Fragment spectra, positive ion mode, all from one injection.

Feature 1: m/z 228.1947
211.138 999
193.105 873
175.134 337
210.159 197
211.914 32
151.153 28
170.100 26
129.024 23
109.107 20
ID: Tentative composition C13H26NO2+. A better scan would help confirm this. Some main peaks are unassigned, so the spectrum may be mixed. It comes off at 343 s.

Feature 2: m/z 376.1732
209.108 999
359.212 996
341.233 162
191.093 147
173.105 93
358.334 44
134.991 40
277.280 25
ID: Ion formula C20H26NO6+; adduct and structure open. A better scan would help confirm this. Some main peaks are unassigned, so the spectrum may be mixed. It comes off at 358 s.

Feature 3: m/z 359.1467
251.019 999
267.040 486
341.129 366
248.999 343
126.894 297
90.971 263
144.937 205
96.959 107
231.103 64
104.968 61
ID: Tentative composition C20H23O6+. A better scan would help confirm this. Some main peaks are unassigned, so the spectrum may be mixed. It comes off at 360 s.

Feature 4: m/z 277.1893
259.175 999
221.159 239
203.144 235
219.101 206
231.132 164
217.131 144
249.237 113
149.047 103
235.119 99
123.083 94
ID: Tentative composition C16H25N2O2+. It comes off at 372 s.

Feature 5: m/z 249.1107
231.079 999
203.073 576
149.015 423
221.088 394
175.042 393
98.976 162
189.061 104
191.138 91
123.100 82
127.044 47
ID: Tentative composition C14H17O4+. Some main peaks are unassigned, so the spectrum may be mixed. It comes off at 395 s.

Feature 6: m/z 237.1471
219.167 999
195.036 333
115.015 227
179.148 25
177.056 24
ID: Ion formula C14H21O3+; adduct and structure open. A better scan would help confirm this. Some main peaks are unassigned, so the spectrum may be mixed. It comes off at 403 s.

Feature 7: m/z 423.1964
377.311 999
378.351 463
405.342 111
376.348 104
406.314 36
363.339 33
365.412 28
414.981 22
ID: Tentative composition C20H32NaO8+. Another ion of the same compound would help confirm this. It comes off at 414 s.

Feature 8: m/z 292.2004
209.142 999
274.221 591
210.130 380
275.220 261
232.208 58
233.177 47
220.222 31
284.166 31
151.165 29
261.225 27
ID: Tentative composition C16H26N3O2+. A better scan would help confirm this. It comes off at 432 s.

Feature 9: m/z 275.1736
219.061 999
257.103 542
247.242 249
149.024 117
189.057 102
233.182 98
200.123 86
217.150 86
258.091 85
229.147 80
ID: Tentative composition C16H23N2O2+. A better scan would help confirm this. Some main peaks are unassigned, so the spectrum may be mixed. It comes off at 437 s.

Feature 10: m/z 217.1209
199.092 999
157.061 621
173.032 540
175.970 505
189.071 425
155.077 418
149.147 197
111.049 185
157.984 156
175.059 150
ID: Tentative composition C14H17O2+. A better scan would help confirm this. Some main peaks are unassigned, so the spectrum may be mixed. It comes off at 445 s.

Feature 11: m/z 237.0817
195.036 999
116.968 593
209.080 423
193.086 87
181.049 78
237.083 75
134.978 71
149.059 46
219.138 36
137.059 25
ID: Likely calcium adduct ion: CaC8H21O3S+. It comes off at 472 s.

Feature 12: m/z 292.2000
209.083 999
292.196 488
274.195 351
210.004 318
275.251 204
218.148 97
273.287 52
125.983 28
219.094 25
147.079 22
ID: Tentative composition C16H26N3O2+. A better scan would help confirm this. Some main peaks are unassigned, so the spectrum may be mixed. It comes off at 494 s.

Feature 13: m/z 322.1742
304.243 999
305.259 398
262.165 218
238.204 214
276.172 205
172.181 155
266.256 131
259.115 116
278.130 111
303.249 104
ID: Tentative composition C16H24N3O4+. A better scan would help confirm this. It comes off at 511 s.

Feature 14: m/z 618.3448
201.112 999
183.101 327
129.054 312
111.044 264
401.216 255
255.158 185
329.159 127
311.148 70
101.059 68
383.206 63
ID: [M+NH4]+ of C30H48O12; best candidate, uncertain: (AA-BD)3 cyclic, O=C1CCCCC(=O)OCCCCOC(=O)CCCCC(=O)OCCCCOC(=O)CCCCC(=O)OCCCCO1. Likely class: Carboxylic acids and derivatives. It comes off at 524 s.
Peak formulas, by exact mass: 101.059 C5H9O2+; 111.044 C6H7O2+; 129.054 C6H9O3+; 183.101 C10H15O3+; 201.112 C10H17O4+; 255.158 C14H23O4+; 311.148 C16H23O6+; 329.159 C16H25O7+; 383.206 C20H31O7+; 401.216 C20H33O8+
Chance of each structure for C30H48O12 [M+NH4]+: (AA-BD)3 cyclic, O=C1CCCCC(=O)OCCCCOC(=O)CCCCC(=O)OCCCCOC(=O)CCCCC(=O)OCCCCO1: 0.67; none of these: 0.33

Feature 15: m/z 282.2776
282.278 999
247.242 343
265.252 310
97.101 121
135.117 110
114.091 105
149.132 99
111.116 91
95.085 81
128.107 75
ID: A weak lead: FA 18:1 amide, C18H35NO, [M+H]+. It comes off at 526 s.
Peak formulas, by exact mass: 95.085 C7H11+; 97.101 C7H13+; 111.116 C8H15+; 114.091 C6H12NO+; 128.107 C7H14NO+; 135.117 C10H15+; 149.132 C11H17+; 247.242 C18H31+ (H2O + NH3 lost); 265.252 C18H33O+ (NH3 lost); 282.278 C18H36NO+ (precursor)

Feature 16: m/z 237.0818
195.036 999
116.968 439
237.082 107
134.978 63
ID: Likely calcium adduct ion: CaC8H21O3S+. It comes off at 537 s.

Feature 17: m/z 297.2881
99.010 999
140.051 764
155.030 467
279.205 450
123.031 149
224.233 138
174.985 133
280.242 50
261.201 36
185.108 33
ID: Ion formula C18H37N2O+; adduct and structure open. A better scan would help confirm this. Some main peaks are unassigned, so the spectrum may be mixed. It comes off at 579 s.

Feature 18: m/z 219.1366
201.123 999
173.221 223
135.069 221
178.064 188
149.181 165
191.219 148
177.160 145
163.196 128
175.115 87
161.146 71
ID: Ion formula C14H19O2+; adduct and structure open. A better scan would help confirm this. Some main peaks are unassigned, so the spectrum may be mixed. It comes off at 580 s.

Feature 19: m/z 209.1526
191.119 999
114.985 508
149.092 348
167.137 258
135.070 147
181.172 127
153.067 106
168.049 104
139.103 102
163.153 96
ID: Ion formula C13H21O2+; adduct and structure open. A better scan would help confirm this. Some main peaks are unassigned, so the spectrum may be mixed. It comes off at 593 s.

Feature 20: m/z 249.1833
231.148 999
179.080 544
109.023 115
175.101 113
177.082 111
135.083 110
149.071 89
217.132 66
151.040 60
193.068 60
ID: Ion formula C16H25O2+; adduct and structure open. A better scan would help confirm this. Some main peaks are unassigned, so the spectrum may be mixed. It comes off at 597 s.

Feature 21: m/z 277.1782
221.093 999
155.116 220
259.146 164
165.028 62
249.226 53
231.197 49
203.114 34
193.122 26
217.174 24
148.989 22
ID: Ion formula C17H25O3+; adduct and structure open. A better scan would help confirm this. Some main peaks are unassigned, so the spectrum may be mixed. It comes off at 611 s.

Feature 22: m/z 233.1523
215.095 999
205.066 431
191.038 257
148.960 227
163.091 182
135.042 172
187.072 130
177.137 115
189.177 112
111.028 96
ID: Ion formula C15H21O2+; adduct and structure open. A better scan would help confirm this. Some main peaks are unassigned, so the spectrum may be mixed. It comes off at 646 s.

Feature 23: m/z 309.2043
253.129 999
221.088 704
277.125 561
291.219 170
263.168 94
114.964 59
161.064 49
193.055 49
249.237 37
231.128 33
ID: Ion formula C18H29O4+; adduct and structure open. A better scan would help confirm this. Some main peaks are unassigned, so the spectrum may be mixed. It comes off at 664 s.

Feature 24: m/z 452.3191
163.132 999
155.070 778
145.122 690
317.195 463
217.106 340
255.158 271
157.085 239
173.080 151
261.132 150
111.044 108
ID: [M+NH4]+ of C22H42O8, probably Bis[2-(2-butoxyethoxy)ethyl] hexandioate, CCCCOCCOCCOC(=O)CCCCC(=O)OCCOCCOCCCC. It comes off at 676 s.
Peak formulas, by exact mass: 111.044 C6H7O2+; 145.122 C8H17O2+ (piece *CCOCCOCCCC); 155.070 C8H11O3+; 157.085 C8H13O3+; 163.132 C8H19O3+ (piece *OCCOCCOCCCC); 173.080 C8H13O4+; 217.106 C10H17O5+
Chance of each structure for C22H42O8 [M+NH4]+: Bis[2-(2-butoxyethoxy)ethyl] hexandioate, CCCCOCCOCCOC(=O)CCCCC(=O)OCCOCCOCCCC: 0.72; bis[2-[2-(2-methylpropoxy)ethoxy]ethyl] hexanedioate, CC(C)COCCOCCOC(=O)CCCCC(=O)OCCOCCOCC(C)C: 0.07; bis[2-(2-butoxyethoxy)ethyl] 3-methylpentanedioate, CCCCOCCOCCOC(=O)CC(C)CC(=O)OCCOCCOCCCC: 0.03; none of these: 0.18

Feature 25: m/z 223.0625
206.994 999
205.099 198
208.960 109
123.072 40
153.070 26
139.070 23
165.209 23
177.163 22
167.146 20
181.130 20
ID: Reads as siloxane background ion. A better scan would help confirm this. It comes off at 681 s.

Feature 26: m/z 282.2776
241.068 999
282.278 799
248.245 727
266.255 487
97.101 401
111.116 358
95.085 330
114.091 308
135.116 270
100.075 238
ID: Ion formula C18H36NO+; adduct and structure open. It comes off at 716 s.

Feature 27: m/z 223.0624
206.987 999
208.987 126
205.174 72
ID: Reads as siloxane background ion. A better scan would help confirm this. It comes off at 740 s.

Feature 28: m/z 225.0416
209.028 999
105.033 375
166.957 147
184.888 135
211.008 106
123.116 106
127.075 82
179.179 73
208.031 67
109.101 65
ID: Small ions: 127.075 C7H11O2+. It comes off at 741 s.

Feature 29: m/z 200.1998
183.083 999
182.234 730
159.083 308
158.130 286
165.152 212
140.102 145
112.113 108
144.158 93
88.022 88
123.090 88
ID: C12H26NO+; most likely C12H25NO as [M+H]+. No structure assigned. Some main peaks are unassigned, so the spectrum may be mixed. It comes off at 796 s.

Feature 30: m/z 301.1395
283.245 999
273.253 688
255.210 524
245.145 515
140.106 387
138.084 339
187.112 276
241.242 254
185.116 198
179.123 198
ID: Tentative composition C16H22NaO4+. A better scan would help confirm this. Some main peaks are unassigned, so the spectrum may be mixed. It comes off at 813 s.

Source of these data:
Species: Homo sapiens
Acquired on: LTQ Orbitrap Velos
Time: 0 hours
Method: lipidomics, positive mode
Treatment: MERS-CoV delta35 mutant infection
Material: Calu-3 2B4 cells
Title: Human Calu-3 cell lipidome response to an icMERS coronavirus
